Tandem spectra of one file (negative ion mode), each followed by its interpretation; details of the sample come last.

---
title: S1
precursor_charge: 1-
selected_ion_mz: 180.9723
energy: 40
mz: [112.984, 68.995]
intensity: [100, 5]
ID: Reads as inorganic or metal-containing ion. (p = 0.80). Eluted at 8.0 min.

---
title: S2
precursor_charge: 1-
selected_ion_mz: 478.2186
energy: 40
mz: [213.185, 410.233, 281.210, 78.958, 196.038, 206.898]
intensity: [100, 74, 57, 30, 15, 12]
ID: Ion formula probably C19H38NNaO9P-. Another ion of the same compound would help confirm this. (p = 0.55) The spectrum may be mixed. Eluted at 8.1 min.
Peak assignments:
- 410.233 C18H37NO7P- (CHNaO2 lost)
- 213.185 C13H25O2-
- 78.958 O3P-

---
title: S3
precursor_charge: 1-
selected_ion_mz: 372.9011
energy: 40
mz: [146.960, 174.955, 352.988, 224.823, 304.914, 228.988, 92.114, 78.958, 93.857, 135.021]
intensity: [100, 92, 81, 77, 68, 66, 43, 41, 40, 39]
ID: Reads as inorganic or metal-containing ion. (p = 0.65) The spectrum may be mixed. Eluted at 8.1 min.

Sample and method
Organism or sample type: Edwardsiella tarda
Acquired on: Agilent 6470A
Sample: medium: M9 minimal medium; time: 5 h; material: Bacterial cells; strain: ATCC 15947; treatment: exogenous L-arginine; sample source: Wild-type
Data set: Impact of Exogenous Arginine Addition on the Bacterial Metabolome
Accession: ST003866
